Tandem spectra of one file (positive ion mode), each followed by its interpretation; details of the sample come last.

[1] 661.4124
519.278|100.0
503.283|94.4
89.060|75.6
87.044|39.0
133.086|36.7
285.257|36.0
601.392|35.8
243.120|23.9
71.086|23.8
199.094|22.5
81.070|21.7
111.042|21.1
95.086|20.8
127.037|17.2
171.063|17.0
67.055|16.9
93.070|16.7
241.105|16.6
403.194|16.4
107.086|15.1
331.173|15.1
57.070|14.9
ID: Tentative composition C32H62NaO12+. Estimated probability 0.54. tR 444 s.
Structure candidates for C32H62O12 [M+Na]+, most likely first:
CCCCCCCCC1OOC(CCCCCCCC(=O)OCCOCCOCCOCCOCCOCCOCCO)O1 (in silico), p=0.10
none of these, p=0.90
Fragment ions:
601.392 C30H58NaO10+ (loss of C2H4O2)
519.278 C23H44NaO11+
503.283 C23H44NaO10+
403.194 C17H32NaO9+
331.173 C14H28NaO7+
285.257 C21H33+
243.120 C10H20NaO5+
241.105 C10H18NaO5+
199.094 C8H16NaO4+
171.063 C6H12NaO4+
127.037 C4H8NaO3+
111.042 C4H8NaO2+
107.086 C8H11+
95.086 C7H11+
93.070 C7H9+
89.060 C4H9O2+
87.044 C4H7O2+
81.070 C6H9+
71.086 C5H11+
67.055 C5H7+
57.070 C4H9+

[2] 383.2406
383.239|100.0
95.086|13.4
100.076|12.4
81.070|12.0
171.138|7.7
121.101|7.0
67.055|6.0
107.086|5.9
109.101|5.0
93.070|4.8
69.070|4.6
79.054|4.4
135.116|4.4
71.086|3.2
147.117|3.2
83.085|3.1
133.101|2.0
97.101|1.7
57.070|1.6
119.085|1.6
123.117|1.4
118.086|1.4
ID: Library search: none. Formula: undetermined. Small ions: 171.138 C10H19O2+, 147.117 C11H15+, 135.116 C10H15+, 123.117 C9H15+, 121.101 C9H13+, 119.085 C9H11+, 118.086 C5H12NO2+, 109.101 C8H13+, 107.086 C8H11+, 97.101 C7H13+, 95.086 C7H11+, 93.070 C7H9+, 83.085 C6H11+, 81.070 C6H9+, 79.054 C6H7+, 71.086 C5H11+, 69.070 C5H9+, 67.055 C5H7+, 57.070 C4H9+. tR 445 s.

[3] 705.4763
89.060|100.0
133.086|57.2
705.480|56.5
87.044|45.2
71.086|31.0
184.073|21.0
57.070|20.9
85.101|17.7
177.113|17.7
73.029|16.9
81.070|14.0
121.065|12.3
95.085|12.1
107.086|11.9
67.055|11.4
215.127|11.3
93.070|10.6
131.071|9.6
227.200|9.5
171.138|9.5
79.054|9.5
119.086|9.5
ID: Ion C35H70NaO12+, likely [M+Na]+ of C35H70O12; structure open. Another ion of the same compound would help confirm this. Estimated probability 0.71. tR 447 s.
Fragment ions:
705.480 C35H70NaO12+ precursor
227.200 C14H27O2+
215.127 C11H19O4+
184.073 C9H12O4+•
177.113 C8H17O4+
171.138 C10H19O2+
131.071 C6H11O3+
121.065 C8H9O+
119.086 C9H11+
107.086 C8H11+
95.085 C7H11+
93.070 C7H9+
89.060 C4H9O2+
87.044 C4H7O2+
85.101 C6H13+
81.070 C6H9+
79.054 C6H7+
73.029 C3H5O2+
71.086 C5H11+
67.055 C5H7+
57.070 C4H9+

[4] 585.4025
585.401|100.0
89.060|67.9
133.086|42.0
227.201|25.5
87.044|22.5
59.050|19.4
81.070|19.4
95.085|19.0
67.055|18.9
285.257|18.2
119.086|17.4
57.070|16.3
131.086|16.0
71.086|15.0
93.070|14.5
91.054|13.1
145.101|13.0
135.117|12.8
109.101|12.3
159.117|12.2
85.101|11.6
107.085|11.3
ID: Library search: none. Formula: undetermined. Small ions: 159.117 C12H15+, 145.101 C11H13+, 135.117 C10H15+, 131.086 C10H11+, 119.086 C9H11+, 109.101 C8H13+, 107.085 C8H11+, 95.085 C7H11+, 93.070 C7H9+, 91.054 C7H7+, 89.060 C4H9O2+, 87.044 C4H7O2+, 85.101 C6H13+, 81.070 C6H9+, 71.086 C5H11+, 67.055 C5H7+, 59.050 C3H7O+, 57.070 C4H9+. tR 446 s.

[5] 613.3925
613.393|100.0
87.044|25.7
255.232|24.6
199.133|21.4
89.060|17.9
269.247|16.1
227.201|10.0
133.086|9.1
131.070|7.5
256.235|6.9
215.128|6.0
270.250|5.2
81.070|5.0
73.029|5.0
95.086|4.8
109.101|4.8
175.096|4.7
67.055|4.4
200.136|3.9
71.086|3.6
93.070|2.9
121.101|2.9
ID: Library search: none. Formula candidates: C33H57O10+, score 0.46. Small ions: 121.101 C9H13+, 109.101 C8H13+, 95.086 C7H11+, 93.070 C7H9+, 89.060 C4H9O2+, 87.044 C4H7O2+, 81.070 C6H9+, 73.029 C3H5O2+, 71.086 C5H11+, 67.055 C5H7+. tR 446 s.

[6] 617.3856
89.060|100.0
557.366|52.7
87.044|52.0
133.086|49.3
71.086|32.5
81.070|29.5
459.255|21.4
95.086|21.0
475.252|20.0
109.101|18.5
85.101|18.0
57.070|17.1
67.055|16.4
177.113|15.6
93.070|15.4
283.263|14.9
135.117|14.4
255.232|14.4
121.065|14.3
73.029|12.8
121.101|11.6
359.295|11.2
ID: Ion C30H58NaO11+, likely [M+Na]+ of C30H58O11; structure open. This scan alone may not settle the call. Estimated probability 0.83. tR 447 s.
Structure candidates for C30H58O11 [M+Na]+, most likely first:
CCCCCCCCCCCCCC(=O)OCCOCCOCCOCCOCCOCCOCCOCC(=O)O (in silico), p=0.18
none of these, p=0.82
Fragment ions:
557.366 C28H54NaO9+ (loss of C2H4O2)
475.252 C21H40NaO10+
459.255 C21H40NaO9+
283.263 C18H35O2+
255.232 C16H31O2+
177.113 C8H17O4+
135.117 C10H15+
121.101 C9H13+
121.065 C8H9O+
109.101 C8H13+
95.086 C7H11+
93.070 C7H9+
89.060 C4H9O2+
87.044 C4H7O2+
85.101 C6H13+
81.070 C6H9+
73.029 C3H5O2+
71.086 C5H11+
67.055 C5H7+
57.070 C4H9+

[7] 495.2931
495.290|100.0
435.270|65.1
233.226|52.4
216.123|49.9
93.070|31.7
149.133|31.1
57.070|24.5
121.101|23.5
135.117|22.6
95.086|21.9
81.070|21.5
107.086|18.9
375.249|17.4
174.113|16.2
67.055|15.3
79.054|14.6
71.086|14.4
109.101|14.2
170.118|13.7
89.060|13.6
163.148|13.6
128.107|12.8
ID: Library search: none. Formula: undetermined. Small ions: 163.148 C12H19+, 149.133 C11H17+, 135.117 C10H15+, 121.101 C9H13+, 109.101 C8H13+, 107.086 C8H11+, 95.086 C7H11+, 93.070 C7H9+, 89.060 C4H9O2+, 81.070 C6H9+, 79.054 C6H7+, 71.086 C5H11+, 67.055 C5H7+, 57.070 C4H9+. tR 446 s.

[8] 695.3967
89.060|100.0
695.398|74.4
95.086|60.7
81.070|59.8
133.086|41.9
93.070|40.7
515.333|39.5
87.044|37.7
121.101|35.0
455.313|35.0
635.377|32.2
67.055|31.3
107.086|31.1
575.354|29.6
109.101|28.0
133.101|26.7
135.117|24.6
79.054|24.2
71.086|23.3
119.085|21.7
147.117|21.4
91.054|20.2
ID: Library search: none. Formula candidates: C32H59N2O14+, score 0.11. Losses from the precursor: C2H4O2 to 635.377, C6H12O6 to 515.333. Small ions: 147.117 C11H15+, 135.117 C10H15+, 121.101 C9H13+, 119.085 C9H11+, 109.101 C8H13+, 107.086 C8H11+, 95.086 C7H11+, 93.070 C7H9+, 91.054 C7H7+, 89.060 C4H9O2+, 87.044 C4H7O2+, 81.070 C6H9+, 79.054 C6H7+, 71.086 C5H11+, 67.055 C5H7+. tR 445 s.

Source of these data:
Species: Homo sapiens
Instrument: Q Exactive
Study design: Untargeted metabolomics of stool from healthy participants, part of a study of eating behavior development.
Clinical group: healthy
Method: C18 RP-UHPLC, Q Exactive, positive mode
Material: stool
Extract: ethanol-water (9:1)
Project: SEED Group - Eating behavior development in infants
Keywords: Metabolomics
Repository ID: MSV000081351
